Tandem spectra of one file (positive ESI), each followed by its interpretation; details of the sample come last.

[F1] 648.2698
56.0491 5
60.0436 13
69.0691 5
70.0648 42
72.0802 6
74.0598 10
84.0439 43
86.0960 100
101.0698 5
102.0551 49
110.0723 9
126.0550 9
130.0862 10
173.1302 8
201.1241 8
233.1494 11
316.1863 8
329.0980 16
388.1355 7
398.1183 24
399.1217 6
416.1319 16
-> Ion C26H42N5O14+, likely [M+H]+ of C26H41N5O14; structure open. Estimated probability 0.72. RT 7.7 min.
Peak assignments: 56.0491 C3H6N+; 60.0436 C2H6NO+; 69.0691 C5H9+; 70.0648 C4H8N+; 72.0802 C4H10N+; 74.0598 C3H8NO+; 84.0439 C4H6NO+; 86.0960 C5H12N+; 102.0551 C4H8NO2+; 126.0550 C6H8NO2+; 130.0862 C6H12NO2+; 201.1241 C9H17N2O3+; 233.1494 C10H21N2O4+; 316.1863 C14H26N3O5+; 329.0980 C13H17N2O8+; 388.1355 C15H22N3O9+; 398.1183 C16H20N3O9+; 416.1319 C18H24O11+•

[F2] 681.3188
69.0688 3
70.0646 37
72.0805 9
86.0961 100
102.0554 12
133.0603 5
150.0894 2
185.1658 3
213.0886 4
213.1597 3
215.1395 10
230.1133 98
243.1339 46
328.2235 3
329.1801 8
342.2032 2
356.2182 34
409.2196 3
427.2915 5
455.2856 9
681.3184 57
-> Ion formula probably C32H46N6NaO9+. This ion alone may not settle the call. Estimated probability 0.69. RT 8.3 min.
Peak assignments: 70.0646 C4H8N+; 72.0805 C4H10N+; 86.0961 C5H12N+; 102.0554 C4H8NO2+; 133.0603 C4H9N2O3+; 215.1395 C10H19N2O3+; 230.1133 C9H16N3O4+; 243.1339 C11H19N2O4+; 356.2182 C17H30N3O5+; 681.3184 precursor

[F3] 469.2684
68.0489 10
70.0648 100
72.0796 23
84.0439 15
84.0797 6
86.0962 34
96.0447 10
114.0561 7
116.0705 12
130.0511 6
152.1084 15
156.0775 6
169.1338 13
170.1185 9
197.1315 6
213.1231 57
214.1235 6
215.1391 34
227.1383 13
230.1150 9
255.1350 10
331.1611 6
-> By mass alone: 169.1338 C9H17N2O+, 116.0705 C5H10NO2+, 96.0447 C5H6NO+, 86.0962 C5H12N+, 84.0439 C4H6NO+, 70.0648 C4H8N+, 68.0489 C4H6N+. RT 8.3 min.

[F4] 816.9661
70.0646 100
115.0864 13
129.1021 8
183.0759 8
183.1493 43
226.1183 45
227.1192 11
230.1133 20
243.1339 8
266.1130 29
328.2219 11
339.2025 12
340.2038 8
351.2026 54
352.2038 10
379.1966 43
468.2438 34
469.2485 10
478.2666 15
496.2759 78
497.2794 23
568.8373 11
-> By mass alone: 129.1021 C6H13N2O+, 115.0864 C5H11N2O+, 70.0646 C4H8N+. RT 8.5 min.

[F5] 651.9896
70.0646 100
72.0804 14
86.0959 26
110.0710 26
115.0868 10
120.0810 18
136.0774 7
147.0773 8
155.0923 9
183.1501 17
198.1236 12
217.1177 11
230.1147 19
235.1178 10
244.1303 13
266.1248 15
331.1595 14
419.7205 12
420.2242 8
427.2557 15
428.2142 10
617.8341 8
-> By mass alone: 155.0923 C6H11N4O+, 120.0810 C8H10N+, 115.0868 C5H11N2O+, 110.0710 C5H8N3+, 86.0959 C5H12N+, 72.0804 C4H10N+, 70.0646 C4H8N+. RT 8.5 min.

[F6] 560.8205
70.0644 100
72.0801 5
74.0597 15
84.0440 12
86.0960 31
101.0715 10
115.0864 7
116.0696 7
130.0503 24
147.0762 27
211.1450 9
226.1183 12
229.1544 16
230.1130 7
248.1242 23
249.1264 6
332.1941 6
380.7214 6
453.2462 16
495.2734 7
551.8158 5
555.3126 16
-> By mass alone: 147.0762 C5H11N2O3+, 130.0503 C5H8NO3+, 115.0864 C5H11N2O+, 101.0715 C4H9N2O+, 86.0960 C5H12N+, 84.0440 C4H6NO+, 74.0597 C3H8NO+. RT 8.6 min.

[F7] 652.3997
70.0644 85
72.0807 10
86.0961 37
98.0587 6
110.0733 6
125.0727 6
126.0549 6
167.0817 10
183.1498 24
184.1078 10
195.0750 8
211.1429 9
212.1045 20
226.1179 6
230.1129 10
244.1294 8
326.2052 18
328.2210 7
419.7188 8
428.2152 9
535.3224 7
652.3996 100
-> By mass alone: 167.0817 C8H11N2O2+, 126.0549 C6H8NO2+, 86.0961 C5H12N+, 72.0807 C4H10N+. RT 8.7 min.

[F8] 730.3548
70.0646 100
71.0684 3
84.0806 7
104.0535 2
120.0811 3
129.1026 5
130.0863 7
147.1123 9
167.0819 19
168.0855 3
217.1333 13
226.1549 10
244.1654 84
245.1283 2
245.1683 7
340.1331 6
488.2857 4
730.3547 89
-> By mass alone: 167.0819 C8H11N2O2+, 147.1123 C6H15N2O2+, 130.0863 C6H12NO2+, 84.0806 C5H10N+, 70.0646 C4H8N+. RT 8.7 min.

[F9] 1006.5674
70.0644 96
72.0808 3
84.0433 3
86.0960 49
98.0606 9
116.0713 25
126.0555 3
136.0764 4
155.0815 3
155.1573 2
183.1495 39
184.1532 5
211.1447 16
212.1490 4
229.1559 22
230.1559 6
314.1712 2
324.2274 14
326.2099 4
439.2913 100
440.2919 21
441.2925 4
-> By mass alone: 98.0606 C5H8NO+, 86.0960 C5H12N+. RT 8.8 min.

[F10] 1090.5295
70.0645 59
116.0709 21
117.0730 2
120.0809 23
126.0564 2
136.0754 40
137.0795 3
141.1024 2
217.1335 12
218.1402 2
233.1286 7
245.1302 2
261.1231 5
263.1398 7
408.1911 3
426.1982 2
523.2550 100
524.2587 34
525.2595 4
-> By mass alone: 136.0754 C8H10NO+, 120.0809 C8H10N+, 116.0709 C5H10NO2+. RT 8.8 min.

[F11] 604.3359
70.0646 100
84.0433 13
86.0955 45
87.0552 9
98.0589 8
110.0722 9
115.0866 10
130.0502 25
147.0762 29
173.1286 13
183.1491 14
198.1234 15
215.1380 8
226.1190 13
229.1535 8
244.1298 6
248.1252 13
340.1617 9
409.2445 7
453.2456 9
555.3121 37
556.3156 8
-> By mass alone: 173.1286 C8H17N2O2+, 147.0762 C5H11N2O3+, 130.0502 C5H8NO3+, 115.0866 C5H11N2O+, 87.0552 C3H7N2O+, 70.0646 C4H8N+. RT 8.9 min.

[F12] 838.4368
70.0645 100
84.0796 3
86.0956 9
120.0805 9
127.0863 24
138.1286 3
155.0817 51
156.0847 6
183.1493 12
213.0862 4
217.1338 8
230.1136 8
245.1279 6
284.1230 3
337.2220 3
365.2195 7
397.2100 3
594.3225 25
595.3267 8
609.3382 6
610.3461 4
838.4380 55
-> By mass alone: 155.0817 C7H11N2O2+, 127.0863 C6H11N2O+, 120.0805 C8H10N+. RT 9.0 min.

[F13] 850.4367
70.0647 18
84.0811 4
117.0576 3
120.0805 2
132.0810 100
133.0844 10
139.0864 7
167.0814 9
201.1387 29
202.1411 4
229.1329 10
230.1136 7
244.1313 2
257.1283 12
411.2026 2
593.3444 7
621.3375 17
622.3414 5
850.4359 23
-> By mass alone: 167.0814 C8H11N2O2+, 139.0864 C7H11N2O+, 132.0810 C9H10N+, 70.0647 C4H8N+. RT 9.1 min.

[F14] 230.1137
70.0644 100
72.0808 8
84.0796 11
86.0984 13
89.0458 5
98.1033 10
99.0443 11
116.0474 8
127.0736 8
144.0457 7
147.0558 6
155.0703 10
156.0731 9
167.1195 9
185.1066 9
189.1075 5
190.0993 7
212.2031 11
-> Ion formula probably C9H16N3O4+. This scan alone may not settle the call. Estimated probability 0.74. RT 9.3 min.
Structure candidates for C9H15N3O4 [M+H]+, most likely first: prolylasparagine, NC(=O)CC(NC(=O)C1CCCN1)C(=O)O: 0.17; Pro-Gly-Gly, O=C(O)CNC(=O)CNC(=O)C1CCCN1: 0.08; Gly-Pro-Gly, NCC(=O)N1CCCC1C(=O)NCC(=O)O: 0.03; something else: 0.72
Peak assignments: 70.0644 C4H8N+; 72.0808 C4H10N+; 99.0443 C5H7O2+; 147.0558 C8H7N2O+; 155.0703 C8H11O3+

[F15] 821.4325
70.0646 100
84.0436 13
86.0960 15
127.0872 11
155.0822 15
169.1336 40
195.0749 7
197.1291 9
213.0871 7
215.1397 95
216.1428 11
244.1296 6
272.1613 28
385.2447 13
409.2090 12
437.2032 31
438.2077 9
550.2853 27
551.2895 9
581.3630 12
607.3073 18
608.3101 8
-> By mass alone: 169.1336 C9H17N2O+, 86.0960 C5H12N+, 70.0646 C4H8N+. RT 9.4 min.

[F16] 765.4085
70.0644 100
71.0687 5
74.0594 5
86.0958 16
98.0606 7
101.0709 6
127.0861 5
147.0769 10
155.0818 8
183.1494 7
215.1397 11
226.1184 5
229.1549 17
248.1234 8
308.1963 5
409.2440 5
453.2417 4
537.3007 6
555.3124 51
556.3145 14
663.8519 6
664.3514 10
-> By mass alone: 155.0818 C7H11N2O2+, 147.0769 C5H11N2O3+, 101.0709 C4H9N2O+, 98.0606 C5H8NO+, 86.0958 C5H12N+. RT 9.4 min.

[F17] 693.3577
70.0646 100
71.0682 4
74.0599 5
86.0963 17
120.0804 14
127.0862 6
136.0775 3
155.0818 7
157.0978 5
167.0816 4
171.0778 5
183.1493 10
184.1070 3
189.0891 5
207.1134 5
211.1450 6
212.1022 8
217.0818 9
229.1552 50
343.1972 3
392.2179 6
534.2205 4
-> By mass alone: 155.0818 C7H11N2O2+, 127.0862 C6H11N2O+, 120.0804 C8H10N+, 86.0963 C5H12N+, 74.0599 C3H8NO+, 70.0646 C4H8N+. RT 9.5 min.

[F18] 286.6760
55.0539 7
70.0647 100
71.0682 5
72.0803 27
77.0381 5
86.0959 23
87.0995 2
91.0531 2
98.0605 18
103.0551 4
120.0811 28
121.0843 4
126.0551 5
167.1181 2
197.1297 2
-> By mass alone: 86.0959 C5H12N+, 72.0803 C4H10N+, 70.0647 C4H8N+, 55.0539 C4H7+. RT 9.7 min.

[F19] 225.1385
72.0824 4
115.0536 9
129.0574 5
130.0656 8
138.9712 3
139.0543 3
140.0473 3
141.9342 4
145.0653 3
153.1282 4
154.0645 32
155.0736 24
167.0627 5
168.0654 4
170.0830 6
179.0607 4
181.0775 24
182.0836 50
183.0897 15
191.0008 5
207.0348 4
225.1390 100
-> Ion C15H17N2+, likely [M+H]+ of C15H16N2; structure open. This scan alone may not settle the call. Estimated probability 0.87. RT 9.8 min.
Peak assignments: 115.0536 C9H7+; 129.0574 C9H7N+•; 130.0656 C9H8N+; 139.0543 C11H7+; 154.0645 C11H8N+; 155.0736 C11H9N+•; 170.0830 C11H10N2+•; 182.0836 C12H10N2+•; 225.1390 precursor

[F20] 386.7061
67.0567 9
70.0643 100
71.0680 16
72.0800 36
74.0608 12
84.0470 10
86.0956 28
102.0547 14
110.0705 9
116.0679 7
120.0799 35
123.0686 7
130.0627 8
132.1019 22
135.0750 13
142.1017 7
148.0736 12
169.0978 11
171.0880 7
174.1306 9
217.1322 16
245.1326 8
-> By mass alone: 171.0880 C6H11N4O2+, 169.0978 C8H13N2O2+, 132.1019 C6H14NO2+, 102.0547 C4H8NO2+. RT 9.8 min.

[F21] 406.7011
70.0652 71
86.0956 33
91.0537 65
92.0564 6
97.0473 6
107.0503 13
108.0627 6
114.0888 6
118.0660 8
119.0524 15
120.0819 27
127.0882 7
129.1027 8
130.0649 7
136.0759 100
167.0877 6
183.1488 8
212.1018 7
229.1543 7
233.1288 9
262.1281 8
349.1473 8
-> By mass alone: 136.0759 C8H10NO+, 130.0649 C9H8N+, 129.1027 C6H13N2O+, 91.0537 C7H7+, 70.0652 C4H8N+. RT 9.8 min.

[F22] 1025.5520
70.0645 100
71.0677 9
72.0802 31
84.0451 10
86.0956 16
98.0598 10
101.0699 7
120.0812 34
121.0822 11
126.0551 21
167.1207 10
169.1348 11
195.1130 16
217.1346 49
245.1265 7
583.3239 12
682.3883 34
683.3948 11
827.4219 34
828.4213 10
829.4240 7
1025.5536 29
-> By mass alone: 126.0551 C6H8NO2+, 120.0812 C8H10N+, 98.0598 C5H8NO+, 72.0802 C4H10N+. RT 9.8 min.

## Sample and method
Sample origin: Pseudomonas aeruginosa
Acquired on: timsTOF Pro
Preparation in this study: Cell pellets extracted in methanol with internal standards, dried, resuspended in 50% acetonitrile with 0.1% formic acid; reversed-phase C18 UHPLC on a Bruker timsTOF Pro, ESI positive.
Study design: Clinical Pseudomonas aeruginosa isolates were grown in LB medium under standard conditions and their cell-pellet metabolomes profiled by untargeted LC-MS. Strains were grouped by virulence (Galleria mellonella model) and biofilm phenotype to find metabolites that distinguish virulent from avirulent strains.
Material: bacterial cell pellet
Method: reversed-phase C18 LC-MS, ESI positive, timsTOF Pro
Extract: methanol
Time: grown to OD600 about 2
Strain: isolate ESP083
Medium: LB medium
Study: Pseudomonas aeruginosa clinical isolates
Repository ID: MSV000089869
